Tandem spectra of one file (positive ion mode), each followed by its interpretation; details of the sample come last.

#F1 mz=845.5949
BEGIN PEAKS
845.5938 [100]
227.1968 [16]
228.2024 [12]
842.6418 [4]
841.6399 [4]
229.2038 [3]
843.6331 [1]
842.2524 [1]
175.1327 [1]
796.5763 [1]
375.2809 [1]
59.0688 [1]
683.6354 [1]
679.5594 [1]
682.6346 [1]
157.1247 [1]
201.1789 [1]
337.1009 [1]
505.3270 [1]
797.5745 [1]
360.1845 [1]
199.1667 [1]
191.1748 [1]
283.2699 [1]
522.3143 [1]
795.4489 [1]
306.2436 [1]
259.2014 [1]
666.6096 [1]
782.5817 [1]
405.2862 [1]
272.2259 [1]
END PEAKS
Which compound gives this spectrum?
Best ion formula, uncertain: C46H85O13+. Another ion of the same compound would help confirm this. RT 10.4 min.

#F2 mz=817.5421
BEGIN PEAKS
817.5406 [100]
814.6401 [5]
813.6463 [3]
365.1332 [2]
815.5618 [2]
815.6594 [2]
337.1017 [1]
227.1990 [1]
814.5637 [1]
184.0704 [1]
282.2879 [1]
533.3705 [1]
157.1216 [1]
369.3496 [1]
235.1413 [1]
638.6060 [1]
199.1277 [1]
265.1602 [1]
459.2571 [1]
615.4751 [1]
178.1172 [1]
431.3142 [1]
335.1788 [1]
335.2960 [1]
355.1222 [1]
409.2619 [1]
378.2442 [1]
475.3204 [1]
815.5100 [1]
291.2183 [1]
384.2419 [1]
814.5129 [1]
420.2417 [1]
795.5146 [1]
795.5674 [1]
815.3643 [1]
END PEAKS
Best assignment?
Best ion formula, uncertain: C42H82KO12+. Another ion of the same compound would help confirm this. RT 10.4 min.

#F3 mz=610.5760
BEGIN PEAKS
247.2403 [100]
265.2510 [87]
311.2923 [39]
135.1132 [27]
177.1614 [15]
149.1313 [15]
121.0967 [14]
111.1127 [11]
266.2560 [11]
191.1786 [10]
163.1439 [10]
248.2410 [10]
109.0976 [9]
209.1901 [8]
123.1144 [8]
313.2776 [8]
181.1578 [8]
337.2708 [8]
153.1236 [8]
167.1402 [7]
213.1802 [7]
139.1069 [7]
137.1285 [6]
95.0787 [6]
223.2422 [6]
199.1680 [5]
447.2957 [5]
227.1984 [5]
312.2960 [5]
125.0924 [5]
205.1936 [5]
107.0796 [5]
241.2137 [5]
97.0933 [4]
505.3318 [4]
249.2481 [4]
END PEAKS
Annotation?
[M+NH4]+ of C38H72O4; a weak lead is 8-[(Z)-octadec-9-enoyl]oxyicosanoic acid, CCCCCCCCC=CCCCCCCCC(=O)OC(CCCCCCCCCCCC)CCCCCCC(=O)O or something close to it. Class: Fatty Acyls. Estimated probability 0.52. RT 10.7 min.
Peaks:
m/z 149.1313 C11H17+
m/z 181.1578 C12H21O+
m/z 191.1786 C14H23+
m/z 199.1680 C12H23O2+
m/z 205.1936 C15H25+
m/z 209.1901 C14H25O+
m/z 223.2422 C16H31+
m/z 247.2403 C18H31+
m/z 265.2510 C18H33O+
m/z 311.2923 C20H39O2+

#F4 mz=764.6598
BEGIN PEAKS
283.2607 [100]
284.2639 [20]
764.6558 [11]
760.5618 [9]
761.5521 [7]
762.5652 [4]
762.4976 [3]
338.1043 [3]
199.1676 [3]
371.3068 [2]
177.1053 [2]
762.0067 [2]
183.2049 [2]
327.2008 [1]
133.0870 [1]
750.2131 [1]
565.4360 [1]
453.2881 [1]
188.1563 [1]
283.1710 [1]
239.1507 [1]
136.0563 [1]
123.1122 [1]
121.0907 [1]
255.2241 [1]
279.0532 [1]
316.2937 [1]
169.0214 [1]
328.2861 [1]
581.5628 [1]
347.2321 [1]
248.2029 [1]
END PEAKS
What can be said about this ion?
Best ion formula, uncertain: C43H90NO9+. This scan alone may not settle the call. RT 10.5 min.

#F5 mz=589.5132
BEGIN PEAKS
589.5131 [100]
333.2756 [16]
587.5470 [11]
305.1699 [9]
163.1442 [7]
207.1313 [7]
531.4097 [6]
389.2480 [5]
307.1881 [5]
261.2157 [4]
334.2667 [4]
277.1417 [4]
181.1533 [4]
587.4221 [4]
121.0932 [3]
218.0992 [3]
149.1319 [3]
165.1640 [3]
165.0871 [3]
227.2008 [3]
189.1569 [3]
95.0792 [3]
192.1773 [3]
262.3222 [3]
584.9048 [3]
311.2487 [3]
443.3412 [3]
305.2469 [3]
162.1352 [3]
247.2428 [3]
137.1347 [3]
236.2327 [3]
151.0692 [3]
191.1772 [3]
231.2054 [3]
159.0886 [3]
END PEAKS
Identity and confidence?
Fragments with one fitting formula: 165.1640 C12H21+, 149.1319 C11H17+. RT 10.3 min.

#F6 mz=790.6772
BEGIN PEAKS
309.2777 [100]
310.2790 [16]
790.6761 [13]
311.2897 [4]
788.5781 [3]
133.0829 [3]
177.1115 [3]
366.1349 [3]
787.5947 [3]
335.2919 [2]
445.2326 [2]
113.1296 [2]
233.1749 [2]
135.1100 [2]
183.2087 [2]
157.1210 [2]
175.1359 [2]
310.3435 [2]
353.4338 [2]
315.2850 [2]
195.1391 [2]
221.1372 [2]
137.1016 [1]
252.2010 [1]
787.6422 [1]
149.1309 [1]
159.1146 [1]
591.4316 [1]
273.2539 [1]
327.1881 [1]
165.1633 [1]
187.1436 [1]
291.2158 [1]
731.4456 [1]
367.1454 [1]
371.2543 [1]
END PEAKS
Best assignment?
Best ion formula, uncertain: C45H92NO9+. Estimated probability 0.73. RT 10.7 min.
Peaks:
m/z 309.2777 C20H37O2+
m/z 790.6761 precursor
Candidates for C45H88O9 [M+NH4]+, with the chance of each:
CCCCCCCCC=CCCCCCCCC(=O)OCCOCCOCCOCCOCCOCCOCCOCCCCCCCCCCCCC (in silico) 13%
not listed 87%

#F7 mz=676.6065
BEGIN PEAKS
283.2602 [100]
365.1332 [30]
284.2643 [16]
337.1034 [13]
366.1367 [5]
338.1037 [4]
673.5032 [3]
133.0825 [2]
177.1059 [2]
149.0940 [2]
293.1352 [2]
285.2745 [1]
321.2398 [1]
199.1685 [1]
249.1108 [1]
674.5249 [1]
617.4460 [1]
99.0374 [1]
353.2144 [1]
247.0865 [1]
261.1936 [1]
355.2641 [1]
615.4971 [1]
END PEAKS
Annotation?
Best ion formula, uncertain: C39H82NO7+. Some main peaks are unassigned, so the spectrum may be mixed. RT 10.7 min.

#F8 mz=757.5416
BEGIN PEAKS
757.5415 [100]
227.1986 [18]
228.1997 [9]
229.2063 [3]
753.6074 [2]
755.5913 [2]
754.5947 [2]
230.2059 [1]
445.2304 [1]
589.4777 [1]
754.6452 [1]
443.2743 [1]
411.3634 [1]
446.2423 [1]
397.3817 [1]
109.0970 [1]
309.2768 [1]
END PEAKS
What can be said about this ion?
Best ion formula, uncertain: C40H78NaO11+. Another ion of the same compound would help confirm this. RT 10.4 min.

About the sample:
Species: Homo sapiens
Acquired on: maXis
Study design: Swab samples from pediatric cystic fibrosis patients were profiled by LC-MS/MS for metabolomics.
Clinical group: pediatric cystic fibrosis
Method: maXis LC-MS/MS
Project: Pediatric CF samples
Keywords: Cystic fibrosis, pediatric
